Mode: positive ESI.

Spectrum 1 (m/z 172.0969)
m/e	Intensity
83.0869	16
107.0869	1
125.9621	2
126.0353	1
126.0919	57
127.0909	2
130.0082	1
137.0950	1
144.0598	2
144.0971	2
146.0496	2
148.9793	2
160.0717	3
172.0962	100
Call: Ion C8H14NO3+, likely [M+H]+ of C8H13NO3; structure open. This scan alone may not settle the call. Retention 2.4 min.
Peaks:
m/z 172.0962 C8H14NO3+ precursor
m/z 126.0919 C7H12NO+ (CH2O2 lost)

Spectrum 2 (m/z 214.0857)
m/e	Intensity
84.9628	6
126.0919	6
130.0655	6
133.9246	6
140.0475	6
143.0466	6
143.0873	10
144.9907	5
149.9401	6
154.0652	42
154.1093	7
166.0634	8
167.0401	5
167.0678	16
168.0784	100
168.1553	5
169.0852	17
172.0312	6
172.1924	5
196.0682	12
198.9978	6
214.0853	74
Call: Ion formula C13H12NO2+; adduct and structure open. This scan alone may not settle the call. Retention 2.4 min.

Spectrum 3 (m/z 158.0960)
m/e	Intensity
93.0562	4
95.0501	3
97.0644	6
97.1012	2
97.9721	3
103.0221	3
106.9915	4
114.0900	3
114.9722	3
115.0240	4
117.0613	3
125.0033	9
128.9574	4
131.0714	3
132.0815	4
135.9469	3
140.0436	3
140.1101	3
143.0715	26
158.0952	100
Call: Ion formula C11H12N+; adduct and structure open. May be an in-source fragment. Retention 2.5 min.

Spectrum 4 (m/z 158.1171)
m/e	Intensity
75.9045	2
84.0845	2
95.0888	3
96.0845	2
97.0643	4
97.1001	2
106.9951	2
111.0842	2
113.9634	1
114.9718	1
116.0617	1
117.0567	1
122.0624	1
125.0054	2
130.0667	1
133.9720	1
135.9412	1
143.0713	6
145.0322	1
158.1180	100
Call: Ion formula probably C8H16NO2+. Retention 2.5 min.

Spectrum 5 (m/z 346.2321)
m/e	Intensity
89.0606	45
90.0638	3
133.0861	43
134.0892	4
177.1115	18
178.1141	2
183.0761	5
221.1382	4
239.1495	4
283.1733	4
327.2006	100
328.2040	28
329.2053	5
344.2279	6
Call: Small ions: 133.0861 C6H13O3+, 89.0606 C4H9O2+. Often a marker: 133.0861 (polyethylene glycol unit), 89.0606 (polyethylene glycol unit); isomers are possible. Retention 2.5 min.

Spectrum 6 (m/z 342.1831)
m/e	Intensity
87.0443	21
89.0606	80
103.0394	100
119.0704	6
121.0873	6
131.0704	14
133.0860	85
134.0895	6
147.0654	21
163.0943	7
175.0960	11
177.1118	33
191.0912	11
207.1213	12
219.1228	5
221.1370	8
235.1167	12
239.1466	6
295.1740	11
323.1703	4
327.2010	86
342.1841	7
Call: Reads as magnesium adduct ion (MgC18H28N3S+). Retention 2.5 min.

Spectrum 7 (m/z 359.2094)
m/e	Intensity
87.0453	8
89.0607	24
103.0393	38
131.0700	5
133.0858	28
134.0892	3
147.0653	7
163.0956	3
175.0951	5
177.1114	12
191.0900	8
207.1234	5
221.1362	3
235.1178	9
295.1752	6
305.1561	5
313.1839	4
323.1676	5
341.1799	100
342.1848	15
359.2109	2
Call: Reads as magnesium adduct ion (MgC17H35O4S+). Retention 2.5 min.

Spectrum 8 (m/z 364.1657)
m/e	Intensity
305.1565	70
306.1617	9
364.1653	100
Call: Ion formula probably C21H22N3O3+. This scan alone may not settle the call. Retention 2.6 min.

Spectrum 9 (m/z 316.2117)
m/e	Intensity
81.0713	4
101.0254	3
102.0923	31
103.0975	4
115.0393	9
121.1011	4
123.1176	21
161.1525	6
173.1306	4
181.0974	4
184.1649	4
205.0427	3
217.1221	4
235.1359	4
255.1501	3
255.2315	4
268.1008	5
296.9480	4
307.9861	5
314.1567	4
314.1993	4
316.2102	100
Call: Ion formula C16H30NO5+; adduct and structure open. This scan alone may not settle the call. Retention 2.6 min.

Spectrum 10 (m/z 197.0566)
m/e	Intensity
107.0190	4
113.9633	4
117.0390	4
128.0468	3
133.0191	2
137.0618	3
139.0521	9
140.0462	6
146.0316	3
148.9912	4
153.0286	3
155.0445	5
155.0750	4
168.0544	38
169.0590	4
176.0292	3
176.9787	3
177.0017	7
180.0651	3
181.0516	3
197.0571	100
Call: Small ions: 155.0445 C6H7N2O3+, 153.0286 C6H5N2O3+. Retention 2.6 min.

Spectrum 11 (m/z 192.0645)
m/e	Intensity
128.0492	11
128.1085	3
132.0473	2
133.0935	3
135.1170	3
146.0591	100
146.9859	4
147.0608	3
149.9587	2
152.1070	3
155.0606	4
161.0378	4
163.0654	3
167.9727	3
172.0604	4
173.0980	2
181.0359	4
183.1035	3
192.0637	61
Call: Losses from the precursor: CH2O2 to 146.0591, CH2O2 + H2O to 128.0492. Ranked ion formulas (unconfirmed): C10H10NO3+, score 0.68. The first would be C10H9NO3 as [M+H]+. If C10H10NO3+: fragments: 146.0591 C9H8NO+, 128.0492 C9H6N+. Retention 2.6 min.

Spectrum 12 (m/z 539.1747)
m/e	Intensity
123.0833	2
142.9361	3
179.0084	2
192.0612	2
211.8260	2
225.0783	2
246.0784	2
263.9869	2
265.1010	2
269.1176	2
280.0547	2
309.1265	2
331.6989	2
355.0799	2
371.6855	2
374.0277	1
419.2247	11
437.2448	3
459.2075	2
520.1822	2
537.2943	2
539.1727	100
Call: Losses from the precursor: HPO3 to 459.2075. Retention 2.6 min.

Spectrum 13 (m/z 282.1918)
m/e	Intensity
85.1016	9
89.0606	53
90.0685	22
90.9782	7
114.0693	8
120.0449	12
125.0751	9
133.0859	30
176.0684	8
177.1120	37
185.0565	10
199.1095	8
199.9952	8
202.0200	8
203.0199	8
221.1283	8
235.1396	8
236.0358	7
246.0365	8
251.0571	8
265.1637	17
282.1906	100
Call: Ion formula probably C12H28NO6+. This scan alone may not settle the call. Retention 2.6 min.
Peaks:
m/z 282.1906 C12H28NO6+ precursor
m/z 265.1637 C12H25O6+ (NH3 lost)
m/z 177.1120 C8H17O4+
m/z 133.0859 C6H13O3+
m/z 120.0449 C7H6NO+
m/z 89.0606 C4H9O2+
m/z 85.1016 C6H13+

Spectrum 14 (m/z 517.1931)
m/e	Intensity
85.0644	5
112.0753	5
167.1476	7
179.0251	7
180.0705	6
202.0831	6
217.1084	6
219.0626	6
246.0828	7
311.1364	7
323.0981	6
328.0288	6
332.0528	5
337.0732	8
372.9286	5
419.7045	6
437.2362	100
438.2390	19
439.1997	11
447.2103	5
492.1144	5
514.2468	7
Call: Ion formula probably C18H38NaO13S+. This ion alone may not settle the call. Retention 2.6 min.
Peaks:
m/z 437.2362 C18H38NaO10+ (SO3 lost)
m/z 85.0644 C5H9O+

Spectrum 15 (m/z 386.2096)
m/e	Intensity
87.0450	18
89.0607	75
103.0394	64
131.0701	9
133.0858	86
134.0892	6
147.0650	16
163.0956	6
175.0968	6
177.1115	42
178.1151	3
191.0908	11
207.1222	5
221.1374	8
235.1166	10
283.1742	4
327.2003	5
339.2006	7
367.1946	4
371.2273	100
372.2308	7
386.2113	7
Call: Reads as magnesium adduct ion (MgC13H34N2O9+). Retention 2.7 min.

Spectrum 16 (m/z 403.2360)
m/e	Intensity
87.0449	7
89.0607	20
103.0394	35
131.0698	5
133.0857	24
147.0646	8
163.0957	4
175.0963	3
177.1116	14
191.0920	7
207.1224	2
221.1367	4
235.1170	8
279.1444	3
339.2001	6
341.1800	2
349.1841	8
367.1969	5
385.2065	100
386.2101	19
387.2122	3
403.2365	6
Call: Reads as magnesium adduct ion (MgC14H36N4O6Na+). Retention 2.7 min.

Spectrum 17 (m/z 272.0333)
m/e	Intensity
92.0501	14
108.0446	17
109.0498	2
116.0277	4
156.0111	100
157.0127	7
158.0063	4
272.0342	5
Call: [M+H]+ of C9H10N4O2S2; best candidate, uncertain: sulfamethizole, Cc1nnc(NS(=O)(=O)c2ccc(N)cc2)s1. The selected precursor is its M+1 isotope peak. Retention 2.7 min.

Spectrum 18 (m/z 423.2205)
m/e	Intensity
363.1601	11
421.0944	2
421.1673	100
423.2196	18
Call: Ion formula probably C26H32ClN2O+. This scan alone may not settle the call. Much of the strong signal is not assigned to this ion. Retention 2.7 min.

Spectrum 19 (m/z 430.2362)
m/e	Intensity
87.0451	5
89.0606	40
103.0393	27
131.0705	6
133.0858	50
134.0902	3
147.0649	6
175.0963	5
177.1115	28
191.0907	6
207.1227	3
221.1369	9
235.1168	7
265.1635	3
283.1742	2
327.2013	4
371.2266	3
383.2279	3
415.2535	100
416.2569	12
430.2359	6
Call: Small ions: 131.0705 C6H11O3+, 103.0393 C4H7O3+, 89.0606 C4H9O2+. Often a marker: 89.0606 (polyethylene glycol unit); isomers are possible. Retention 2.8 min.

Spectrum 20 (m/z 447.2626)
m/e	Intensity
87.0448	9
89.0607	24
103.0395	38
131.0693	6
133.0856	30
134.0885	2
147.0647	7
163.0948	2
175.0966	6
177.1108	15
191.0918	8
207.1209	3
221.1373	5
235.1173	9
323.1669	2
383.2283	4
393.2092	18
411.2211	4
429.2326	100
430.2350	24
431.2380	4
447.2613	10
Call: Small ions: 103.0395 C4H7O3+, 87.0448 C4H7O2+. Retention 2.8 min.

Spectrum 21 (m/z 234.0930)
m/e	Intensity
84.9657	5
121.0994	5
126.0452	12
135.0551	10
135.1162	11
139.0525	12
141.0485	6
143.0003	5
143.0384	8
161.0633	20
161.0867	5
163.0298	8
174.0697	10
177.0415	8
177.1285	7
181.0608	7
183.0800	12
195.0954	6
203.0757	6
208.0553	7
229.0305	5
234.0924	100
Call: Small ions: 135.1162 C10H15+. Retention 2.8 min.

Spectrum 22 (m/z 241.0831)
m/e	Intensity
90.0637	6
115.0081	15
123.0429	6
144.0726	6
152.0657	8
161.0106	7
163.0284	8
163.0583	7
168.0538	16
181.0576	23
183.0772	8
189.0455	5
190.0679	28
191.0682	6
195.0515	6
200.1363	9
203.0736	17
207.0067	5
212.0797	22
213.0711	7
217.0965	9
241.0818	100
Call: Ion formula probably C13H14NaO3+. This ion alone may not settle the call. Retention 2.8 min.

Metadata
Organism or sample type: Homo sapiens
Mass spectrometer: maXis
Study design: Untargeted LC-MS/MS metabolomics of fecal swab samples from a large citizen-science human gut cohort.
Material: feces
Extract: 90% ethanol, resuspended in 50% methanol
Clinical group: unhealthy (not otherwise specified)
Data set: AmericanGut3K dataset
MassIVE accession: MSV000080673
